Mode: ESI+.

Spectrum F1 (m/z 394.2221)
209.1174=100(C12H17O3+ (piece *C(C)(C)c1ccc(OCC(O)CO)cc1)) 135.0806=38(C9H11O+) 394.2273=23(C21H32NO6+ precursor) 120.0808=20 86.0966=19 136.0761=17 174.0917=11(C11H12NO+) 140.0709=10 281.1493=5 253.1553=4 168.0665=4(C8H10NO3+) 281.1104=4 202.0863=3 193.0979=3 84.0810=3 169.1342=2 254.1642=2 121.0842=2
-> [M+NH4]+ of C21H28O6, probably Bisphenol A bis(2,3-dihydroxypropyl) ether, CC(C)(c1ccc(OCC(O)CO)cc1)c1ccc(OCC(O)CO)cc1. Eluted at 3.1 min.
Structure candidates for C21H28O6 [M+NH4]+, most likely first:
- Bisphenol A bis(2,3-dihydroxypropyl) ether, CC(C)(c1ccc(OCC(O)CO)cc1)c1ccc(OCC(O)CO)cc1 (0.81)
- CC(C)(c1ccccc1OCC(O)CO)c1ccccc1OCC(O)CO (0.03)
- other (0.16)

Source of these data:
Organism: Homo sapiens
Acquired on: Q Exactive
Sample: extract: methanol-water (1:1); clinical group: no disease reported; method: C18 reverse phase, ESI positive, Q Exactive; material: tooth powder
Data set: phase2 1000 teeth
Accession: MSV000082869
